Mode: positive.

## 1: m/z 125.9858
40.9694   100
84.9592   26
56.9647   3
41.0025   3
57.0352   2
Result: Likely inorganic or metal-containing ion. A better scan would help confirm this. Estimated probability 0.74. It comes off at 507 s.

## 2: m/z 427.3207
427.3223   100 C28H43O3+ precursor
391.2997   79 C28H39O+ (2 H2O lost)
159.1159   70 C12H15+
123.1154   61 C9H15+
147.1170   54 C11H15+
365.2797   42
149.1328   42 C11H17+
111.0802   41 C7H11O+
121.0999   38 C9H13+
239.1767   38
351.2684   37 C25H35O+ (C3H8O2 lost)
373.2870   36 C28H37+ (3 H2O lost)
409.3076   36 C28H41O2+ (H2O lost)
291.2137   35
229.1602   35
95.0848   34 C7H11+
223.1502   33
327.2677   33 C23H35O+ (C5H8O2 lost)
83.0846   33 C6H11+
199.1461   31 C15H19+
85.1009   31 C6H13+
245.1935   31
119.0845   29 C9H11+
197.1318   28 C15H17+
334.2589   28
43.0167   28 C2H3O+
69.0699   27 C5H9+
81.0691   26 C6H9+
Result: Ion formula probably C28H43O3+. Estimated probability 0.82. It comes off at 513 s.

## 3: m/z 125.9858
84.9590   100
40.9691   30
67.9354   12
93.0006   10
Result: Likely inorganic or metal-containing ion. Estimated probability 0.80. It comes off at 507 s.

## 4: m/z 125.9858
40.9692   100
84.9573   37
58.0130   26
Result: Likely inorganic or metal-containing ion. A better scan would help confirm this. Estimated probability 0.76. It comes off at 509 s.

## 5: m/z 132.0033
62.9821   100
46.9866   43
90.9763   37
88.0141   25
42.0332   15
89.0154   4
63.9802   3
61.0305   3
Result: Likely inorganic or metal-containing ion. Estimated probability 0.80. It comes off at 508 s.

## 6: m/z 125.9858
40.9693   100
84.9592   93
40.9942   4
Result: Likely inorganic or metal-containing ion. A better scan would help confirm this. Estimated probability 0.75. It comes off at 510 s.

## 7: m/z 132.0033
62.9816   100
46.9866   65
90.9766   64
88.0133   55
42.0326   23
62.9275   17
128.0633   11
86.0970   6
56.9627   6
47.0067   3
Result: Likely inorganic or metal-containing ion. Estimated probability 0.80. It comes off at 509 s.

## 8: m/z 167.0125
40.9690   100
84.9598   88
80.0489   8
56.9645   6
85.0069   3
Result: Likely inorganic or metal-containing ion. Estimated probability 0.80. It comes off at 512 s.

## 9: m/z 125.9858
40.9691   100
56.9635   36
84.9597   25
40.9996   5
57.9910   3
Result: Likely inorganic or metal-containing ion. A better scan would help confirm this. Estimated probability 0.72. It comes off at 513 s.

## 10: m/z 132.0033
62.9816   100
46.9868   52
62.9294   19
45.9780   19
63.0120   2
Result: Likely inorganic or metal-containing ion. Estimated probability 0.80. It comes off at 509 s.

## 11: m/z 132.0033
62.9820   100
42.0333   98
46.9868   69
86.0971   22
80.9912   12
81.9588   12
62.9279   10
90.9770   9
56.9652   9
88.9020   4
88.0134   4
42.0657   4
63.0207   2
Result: Likely inorganic or metal-containing ion. Estimated probability 0.80. It comes off at 510 s.

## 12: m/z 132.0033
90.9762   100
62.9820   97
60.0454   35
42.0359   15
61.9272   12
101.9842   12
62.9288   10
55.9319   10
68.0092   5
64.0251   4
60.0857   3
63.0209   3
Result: Likely inorganic or metal-containing ion. A better scan would help confirm this. Estimated probability 0.76. It comes off at 513 s.

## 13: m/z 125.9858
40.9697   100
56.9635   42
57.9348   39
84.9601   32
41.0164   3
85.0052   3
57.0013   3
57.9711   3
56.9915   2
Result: Likely inorganic or metal-containing ion. Estimated probability 0.80. It comes off at 510 s.

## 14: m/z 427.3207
373.2895   100 C28H37+ (3 H2O lost)
391.2979   89 C28H39O+ (2 H2O lost)
309.2237   86
159.1180   81
93.0683   77
427.3162   72 C28H43O3+ precursor
119.0846   67 C9H11+
99.0799   55 C6H11O+
83.0838   55
147.1164   52 C11H15+
208.0872   50
293.1870   48
123.1178   47 C9H15+
211.1472   46 C16H19+
228.1825   46
207.1188   46
283.1649   45
97.0639   45 C6H9O+
57.0691   44 C4H9+
263.1786   42
175.1112   42 C12H15O+
107.0846   41 C8H11+
217.1945   41 C16H25+
277.1956   39
249.1625   36
325.2549   36
189.1648   36 C14H21+
225.1617   35 C17H21+
Result: Ion formula probably C28H43O3+. Estimated probability 0.61. It comes off at 511 s.
Possible structures for C28H42O3 [M+H]+ (probability): C=C(C)C(C)C=CC(C)C1CCC2C1(C)CCC1C23C=CC2(CC(O)CCC12C)OO3, p=0.10; C=C1C(=CC=C2CCCC3(C)C2CCC3C(C)C=CC=CC(C)(C)O)CC(O)CC1O, p=0.05; C=C1C(=CC=C2CCCC3(C)C2CCC3C(C)CC#CC(C)(C)O)CC(O)CC1CO, p=0.03; other, p=0.82

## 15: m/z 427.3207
95.0848   100 C7H11+
83.0858   60 C6H11+
105.0695   60 C8H9+
93.0691   52 C7H9+
159.1145   49
131.0862   42 C10H11+
155.0857   41 C12H11+
161.1310   38 C12H17+
193.1017   38 C15H13+
157.1023   35
109.1013   35 C8H13+
133.0999   34 C10H13+
69.0701   32 C5H9+
123.0808   32 C8H11O+
268.1797   32
43.0185   31 C2H3O+
55.0543   31 C4H7+
129.0698   30 C10H9+
107.0851   28 C8H11+
81.0346   28 C5H5O+
209.1318   26 C16H17+
218.1073   26
81.0688   24 C6H9+
220.1247   24
182.1078   23
157.0656   23 C11H9O+
175.1485   22 C13H19+
152.1129   21
Result: Ion formula probably C28H43O3+. Estimated probability 0.59. It comes off at 511 s.
Possible structures for C28H42O3 [M+H]+ (probability): 5,8-Epidioxyergosta-6,9(11),22-trien-3-ol, CC(C)C(C)C=CC(C)C1CCC2C34C=CC5(CC(O)CCC5(C)C3=CCC12C)OO4, p=0.14; C=C(C)C(C)C=CC(C)C1CCC2C1(C)CCC1C23C=CC2(CC(O)CCC12C)OO3, p=0.07; C=C(C=CC(C)C1CCC2C1(C)CCC1C23C=CC2(CC(O)CCC12C)OO3)C(C)C, p=0.06; other, p=0.73

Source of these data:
Organism or sample type: Aspergillus section Flavi
Mass spectrometer: Agilent Quadrupole Time-of-Flight LC/MS
Material: agar culture plugs
Time: 7 days
Medium: Czapek yeast agar (CYA)
Extract: isopropanol:ethyl acetate (1:3) with 1% formic acid
Study: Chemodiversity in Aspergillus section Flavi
